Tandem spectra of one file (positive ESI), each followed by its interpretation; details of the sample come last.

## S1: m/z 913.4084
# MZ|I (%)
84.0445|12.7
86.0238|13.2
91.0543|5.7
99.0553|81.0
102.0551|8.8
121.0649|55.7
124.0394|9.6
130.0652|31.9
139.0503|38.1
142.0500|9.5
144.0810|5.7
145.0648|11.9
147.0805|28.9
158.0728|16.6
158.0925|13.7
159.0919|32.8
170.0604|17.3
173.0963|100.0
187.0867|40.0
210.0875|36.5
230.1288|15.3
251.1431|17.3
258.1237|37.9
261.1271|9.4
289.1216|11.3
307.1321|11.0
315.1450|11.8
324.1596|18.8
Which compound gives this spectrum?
Ion C46H57N8O12+, likely [M+H]+ of C46H56N8O12; structure open. A better scan would help confirm this. Confidence 0.71. Retention 253 s.
Fragment ions: 84.0445 = C4H6NO+; 86.0238 = C3H4NO2+; 91.0543 = C7H7+; 99.0553 = C4H7N2O+; 102.0551 = C4H8NO2+; 121.0649 = C8H9O+; 124.0394 = C6H6NO2+; 130.0652 = C9H8N+; 139.0503 = C6H7N2O2+; 142.0500 = C6H8NO3+; 144.0810 = C10H10N+; 145.0648 = C10H9O+; 147.0805 = C10H11O+; 158.0728 = C11H10O+•; 158.0925 = C6H12N3O2+; 159.0919 = C10H11N2+; 170.0604 = C11H8NO+; 173.0963 = C12H13O+; 187.0867 = C11H11N2O+; 210.0875 = C9H12N3O3+; 230.1288 = C13H16N3O+; 251.1431 = C18H19O+; 258.1237 = C14H16N3O2+; 324.1596 = C20H22NO3+

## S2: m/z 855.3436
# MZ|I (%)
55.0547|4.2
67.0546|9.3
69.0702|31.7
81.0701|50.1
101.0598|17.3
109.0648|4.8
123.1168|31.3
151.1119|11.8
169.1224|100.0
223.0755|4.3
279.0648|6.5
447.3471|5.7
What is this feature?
By mass alone: 169.1224 C10H17O2+, 151.1119 C10H15O+, 123.1168 C9H15+, 101.0598 C5H9O2+, 81.0701 C6H9+, 69.0702 C5H9+, 67.0546 C5H7+. Retention 296 s.

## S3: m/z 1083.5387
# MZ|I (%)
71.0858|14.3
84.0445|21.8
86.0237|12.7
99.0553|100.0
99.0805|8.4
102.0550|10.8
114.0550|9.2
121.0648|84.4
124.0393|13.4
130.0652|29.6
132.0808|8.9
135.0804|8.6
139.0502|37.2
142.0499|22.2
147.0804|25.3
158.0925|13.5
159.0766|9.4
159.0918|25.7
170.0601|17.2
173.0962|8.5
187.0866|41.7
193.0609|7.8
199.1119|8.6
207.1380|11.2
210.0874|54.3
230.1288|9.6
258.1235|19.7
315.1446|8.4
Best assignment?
By mass alone: 159.0918 C10H11N2+, 159.0766 C6H11N2O3+, 142.0499 C6H8NO3+, 139.0502 C6H7N2O2+, 132.0808 C9H10N+, 130.0652 C9H8N+, 124.0393 C6H6NO2+, 121.0648 C8H9O+, 114.0550 C5H8NO2+, 102.0550 C4H8NO2+, 99.0805 C6H11O+, 99.0553 C4H7N2O+, 86.0237 C3H4NO2+, 84.0445 C4H6NO+, 71.0858 C5H11+. Often a marker: 159.0918 (tryptophan immonium), 130.0652 (indole methylene), 84.0445 (glutamate or glutamine fragment); isomers are possible. Retention 298 s.

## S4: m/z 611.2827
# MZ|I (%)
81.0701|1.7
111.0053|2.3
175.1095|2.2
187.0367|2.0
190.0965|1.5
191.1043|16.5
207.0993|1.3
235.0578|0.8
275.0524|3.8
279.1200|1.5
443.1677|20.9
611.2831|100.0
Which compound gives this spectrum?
Ion formula probably C32H44NaO10+. Confidence 0.65. Retention 299 s.
Fragment ions: 81.0701 = C6H9+; 111.0053 = C3H4NaO3+; 175.1095 = C10H16NaO+; 187.0367 = C9H8NaO3+; 191.1043 = C10H16NaO2+; 207.0993 = C10H16NaO3+; 235.0578 = C10H12NaO5+; 275.0524 = C12H12NaO6+; 279.1200 = C13H20NaO5+; 443.1677 = C22H28NaO8+; 611.2831 = precursor

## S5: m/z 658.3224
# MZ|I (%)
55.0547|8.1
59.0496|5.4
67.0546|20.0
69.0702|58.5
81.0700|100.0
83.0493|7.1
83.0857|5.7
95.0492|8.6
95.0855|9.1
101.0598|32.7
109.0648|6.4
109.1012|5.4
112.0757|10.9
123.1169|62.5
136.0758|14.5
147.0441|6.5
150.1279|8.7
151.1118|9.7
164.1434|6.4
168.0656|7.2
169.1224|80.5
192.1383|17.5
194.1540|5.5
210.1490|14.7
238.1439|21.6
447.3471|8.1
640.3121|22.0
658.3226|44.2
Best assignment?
Mass differences fit H2O to 640.3121. Ranked ion formulas (unconfirmed): C35H48NO11+ (score 0.81, explains 97%). Assuming C35H48NO11+: fragment formulas: 640.3121 C35H46NO10+, 238.1439 C13H20NO3+, 210.1490 C12H20NO2+, 194.1540 C12H20NO+, 192.1383 C12H18NO+, 169.1224 C10H17O2+, 168.0656 C8H10NO3+, 164.1434 C11H18N+, 151.1118 C10H15O+, 150.1279 C10H16N+, 147.0441 C9H7O2+, 136.0758 C8H10NO+, 123.1169 C9H15+, 112.0757 C6H10NO+, 109.1012 C8H13+, 109.0648 C7H9O+, 101.0598 C5H9O2+, 95.0855 C7H11+, 95.0492 C6H7O+, 83.0857 C6H11+, 83.0493 C5H7O+, 81.0700 C6H9+, 69.0702 C5H9+, 67.0546 C5H7+, 59.0496 C3H7O+, 55.0547 C4H7+. Retention 301 s.

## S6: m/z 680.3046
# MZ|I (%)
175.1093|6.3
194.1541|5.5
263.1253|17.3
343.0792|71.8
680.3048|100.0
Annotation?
Ranked ion formulas (unconfirmed): C35H47NNaO11+ (score 0.16, explains 75%). Retention 304 s.

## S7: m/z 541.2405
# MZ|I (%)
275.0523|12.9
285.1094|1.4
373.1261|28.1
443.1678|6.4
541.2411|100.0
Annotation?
Ion C28H38NaO9+, likely [M+Na]+ of C28H38O9; structure open. Confidence 0.79. Retention 306 s.
Fragment ions: 275.0523 = C12H12NaO6+; 285.1094 = C15H18NaO4+; 373.1261 = C18H22NaO7+; 443.1678 = C22H28NaO8+ (C6H10O lost); 541.2411 = precursor

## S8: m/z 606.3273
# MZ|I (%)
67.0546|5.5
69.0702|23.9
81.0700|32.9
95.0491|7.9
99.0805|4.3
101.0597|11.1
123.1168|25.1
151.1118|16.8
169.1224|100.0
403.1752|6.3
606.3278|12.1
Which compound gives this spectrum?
Ion formula probably C32H48NO10+. Another ion of the same compound would help confirm this. Confidence 0.52. Retention 308 s.
Fragment ions: 67.0546 = C5H7+; 69.0702 = C5H9+; 81.0700 = C6H9+; 95.0491 = C6H7O+; 99.0805 = C6H11O+; 101.0597 = C5H9O2+; 123.1168 = C9H15+; 151.1118 = C10H15O+; 169.1224 = C10H17O2+; 403.1752 = C22H27O7+; 606.3278 = precursor

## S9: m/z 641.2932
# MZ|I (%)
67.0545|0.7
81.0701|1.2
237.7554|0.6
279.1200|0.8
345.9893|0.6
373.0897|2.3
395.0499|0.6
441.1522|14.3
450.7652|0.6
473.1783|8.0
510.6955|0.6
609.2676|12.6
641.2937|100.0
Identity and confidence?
Mass differences fit CH4O to 609.2676. By mass alone: 81.0701 C6H9+, 67.0545 C5H7+. Retention 309 s.

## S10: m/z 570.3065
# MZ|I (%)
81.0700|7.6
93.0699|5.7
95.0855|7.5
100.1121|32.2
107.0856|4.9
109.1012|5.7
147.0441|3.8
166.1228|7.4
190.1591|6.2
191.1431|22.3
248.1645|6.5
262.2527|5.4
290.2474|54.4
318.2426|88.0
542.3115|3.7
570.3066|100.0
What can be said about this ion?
Ion formula probably C32H44NO8+. A better scan would help confirm this. Confidence 0.82. Retention 310 s.
Fragment ions: 81.0700 = C6H9+; 93.0699 = C7H9+; 95.0855 = C7H11+; 100.1121 = C6H14N+; 107.0856 = C8H11+; 109.1012 = C8H13+; 147.0441 = C9H7O2+; 166.1228 = C10H16NO+; 190.1591 = C13H20N+; 191.1431 = C13H19O+; 248.1645 = C15H22NO2+; 262.2527 = C18H32N+; 290.2474 = C19H32NO+; 318.2426 = C20H32NO2+; 542.3115 = C31H44NO7+ (CO lost); 570.3066 = precursor

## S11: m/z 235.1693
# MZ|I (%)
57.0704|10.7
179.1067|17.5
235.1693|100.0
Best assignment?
Likely 3,5-Ditert-butyl-4-hydroxybenzaldehyde, CC(C)(C)c1cc(C=O)cc(C(C)(C)C)c1O (C15H22O2, [M+H]+). Confidence 0.88. Retention 311 s.
Fragment ions: 57.0704 = C4H9+ from *C(C)(C)C; 179.1067 = C11H15O2+ from *c1cc(C=O)cc(C(C)(C)C)c1O; 235.1693 = precursor
Chance of each structure for C15H22O2 [M+H]+: 0.88 3,5-Ditert-butyl-4-hydroxybenzaldehyde, CC(C)(C)c1cc(C=O)cc(C(C)(C)C)c1O; 0.06 3,5-Di-tert-butylsalicylaldehyde, CC(C)(C)c1cc(C=O)c(O)c(C(C)(C)C)c1; 0.06 none of these

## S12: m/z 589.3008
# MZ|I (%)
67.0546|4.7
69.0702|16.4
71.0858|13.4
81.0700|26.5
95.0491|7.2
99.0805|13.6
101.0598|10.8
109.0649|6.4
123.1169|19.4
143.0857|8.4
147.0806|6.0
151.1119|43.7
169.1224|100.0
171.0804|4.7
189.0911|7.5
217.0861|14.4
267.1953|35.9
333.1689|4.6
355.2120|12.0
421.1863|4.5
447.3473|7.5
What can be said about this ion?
Ranked ion formulas (unconfirmed): C32H45O10+ (score 0.80, explains 96%). Assuming C32H45O10+: fragments: 421.1863 C22H29O8+, 355.2120 C19H31O6+, 333.1689 C19H25O5+, 267.1953 C16H27O3+, 217.0861 C13H13O3+, 189.0911 C12H13O2+, 171.0804 C12H11O+, 169.1224 C10H17O2+, 151.1119 C10H15O+, 147.0806 C10H11O+, 143.0857 C11H11+, 123.1169 C9H15+, 109.0649 C7H9O+, 101.0598 C5H9O2+, 99.0805 C6H11O+, 95.0491 C6H7O+, 81.0700 C6H9+, 71.0858 C5H11+, 69.0702 C5H9+, 67.0546 C5H7+. Retention 317 s.

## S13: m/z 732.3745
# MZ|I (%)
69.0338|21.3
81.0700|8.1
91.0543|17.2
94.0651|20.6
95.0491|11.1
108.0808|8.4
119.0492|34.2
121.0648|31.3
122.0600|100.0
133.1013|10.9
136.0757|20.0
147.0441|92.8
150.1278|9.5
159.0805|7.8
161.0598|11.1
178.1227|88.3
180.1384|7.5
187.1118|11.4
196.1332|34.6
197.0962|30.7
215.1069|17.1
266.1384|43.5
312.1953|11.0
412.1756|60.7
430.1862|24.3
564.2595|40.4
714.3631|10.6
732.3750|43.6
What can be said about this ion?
Mass differences fit H2O to 714.3631. Ranked ion formulas (unconfirmed): C42H54NO10+ (score 0.68, explains 100%). If right, neutral C42H53NO10, [M+H]+. Assuming C42H54NO10+: fragments: 714.3631 C42H52NO9+, 564.2595 C32H38NO8+, 430.1862 C23H28NO7+, 412.1756 C23H26NO6+, 312.1953 C20H26NO2+, 266.1384 C14H20NO4+, 215.1069 C14H15O2+, 197.0962 C14H13O+, 196.1332 C11H18NO2+, 187.1118 C13H15O+, 180.1384 C11H18NO+, 178.1227 C11H16NO+, 161.0598 C10H9O2+, 159.0805 C11H11O+, 150.1278 C10H16N+, 147.0441 C9H7O2+, 136.0757 C8H10NO+, 133.1013 C10H13+, 122.0600 C7H8NO+, 121.0648 C8H9O+, 119.0492 C8H7O+, 108.0808 C7H10N+, 95.0491 C6H7O+, 94.0651 C6H8N+, 91.0543 C7H7+, 81.0700 C6H9+, 69.0338 C4H5O+. Retention 320 s.

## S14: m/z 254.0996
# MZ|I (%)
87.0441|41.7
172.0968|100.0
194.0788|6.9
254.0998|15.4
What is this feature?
[M+Na]+ of C10H17NO5; best candidate, uncertain: 2-[acetyl(2-acetyloxyethyl)amino]ethyl acetate, CC(=O)OCCN(CCOC(C)=O)C(C)=O. Confidence 0.65. Retention 334 s.
Fragment ions: 87.0441 = C4H7O2+; 172.0968 = C8H14NO3+ (C2H3NaO2 lost); 194.0788 = C8H13NNaO3+ (C2H4O2 lost); 254.0998 = precursor
Chance of each structure for C10H17NO5 [M+Na]+: 0.65 2-[acetyl(2-acetyloxyethyl)amino]ethyl acetate, CC(=O)OCCN(CCOC(C)=O)C(C)=O; 0.35 none of these

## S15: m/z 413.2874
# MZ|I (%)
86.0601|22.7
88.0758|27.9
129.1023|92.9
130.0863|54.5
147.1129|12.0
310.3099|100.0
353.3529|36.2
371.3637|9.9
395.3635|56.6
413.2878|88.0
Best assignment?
By mass alone: 147.1129 C6H15N2O2+, 130.0863 C6H12NO2+, 129.1023 C6H13N2O+, 88.0758 C4H10NO+, 86.0601 C4H8NO+. Retention 339 s.

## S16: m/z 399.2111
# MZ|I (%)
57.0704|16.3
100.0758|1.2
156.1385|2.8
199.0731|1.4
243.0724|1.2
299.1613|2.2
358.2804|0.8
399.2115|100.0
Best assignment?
By mass alone: 156.1385 C9H18NO+, 100.0758 C5H10NO+, 57.0704 C4H9+. Retention 341 s.

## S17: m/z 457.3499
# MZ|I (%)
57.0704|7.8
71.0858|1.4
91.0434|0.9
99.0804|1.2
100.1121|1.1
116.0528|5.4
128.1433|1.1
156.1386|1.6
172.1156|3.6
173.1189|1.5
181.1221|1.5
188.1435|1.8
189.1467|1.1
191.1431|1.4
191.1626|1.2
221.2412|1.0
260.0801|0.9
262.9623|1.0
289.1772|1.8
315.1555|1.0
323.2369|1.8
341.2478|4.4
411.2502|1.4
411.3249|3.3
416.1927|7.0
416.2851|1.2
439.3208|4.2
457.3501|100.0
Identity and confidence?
By mass alone: 156.1386 C9H18NO+, 128.1433 C8H18N+, 100.1121 C6H14N+, 71.0858 C5H11+, 57.0704 C4H9+. Retention 344 s.

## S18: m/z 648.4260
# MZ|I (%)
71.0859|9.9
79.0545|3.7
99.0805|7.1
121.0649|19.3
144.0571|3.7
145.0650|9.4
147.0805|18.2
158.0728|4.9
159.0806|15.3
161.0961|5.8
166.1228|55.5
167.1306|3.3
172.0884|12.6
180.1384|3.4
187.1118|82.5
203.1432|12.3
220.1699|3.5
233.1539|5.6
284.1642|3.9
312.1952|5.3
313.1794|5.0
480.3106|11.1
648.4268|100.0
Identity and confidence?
Ion formula probably C40H58NO6+. Confidence 0.70. Retention 346 s.
Fragment ions: 71.0859 = C5H11+; 79.0545 = C6H7+; 99.0805 = C6H11O+; 121.0649 = C8H9O+; 145.0650 = C10H9O+; 147.0805 = C10H11O+; 159.0806 = C11H11O+; 161.0961 = C11H13O+; 166.1228 = C10H16NO+; 172.0884 = C12H12O+•; 180.1384 = C11H18NO+; 187.1118 = C13H15O+; 203.1432 = C14H19O+; 220.1699 = C14H22NO+; 233.1539 = C15H21O2+; 284.1642 = C18H22NO2+; 312.1952 = C20H26NO2+; 313.1794 = C20H25O3+; 480.3106 = C30H42NO4+; 648.4268 = precursor

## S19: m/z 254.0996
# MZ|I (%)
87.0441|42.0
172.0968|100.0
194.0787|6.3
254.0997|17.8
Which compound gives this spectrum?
[M+Na]+ of C10H17NO5; best candidate, uncertain: 2-[acetyl(2-acetyloxyethyl)amino]ethyl acetate, CC(=O)OCCN(CCOC(C)=O)C(C)=O. Likely class: Carboxylic acids and derivatives. Confidence 0.65. Retention 362 s.
Fragment ions: 87.0441 = C4H7O2+; 172.0968 = C8H14NO3+ (C2H3NaO2 lost); 194.0787 = C8H13NNaO3+ (C2H4O2 lost); 254.0997 = precursor
Chance of each structure for C10H17NO5 [M+Na]+: 0.65 2-[acetyl(2-acetyloxyethyl)amino]ethyl acetate, CC(=O)OCCN(CCOC(C)=O)C(C)=O; 0.35 none of these

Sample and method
Species: Methylobacter tundripaludum
Instrument: Q-Exactive
Preparation in this study: Q-Exactive LC-MS/MS with collision energy 15 or stepped; HPLC fractions of extract re-analysed.
Run details: method: stepped collision energy
Data set: Methylobacter Natural Product Discovery
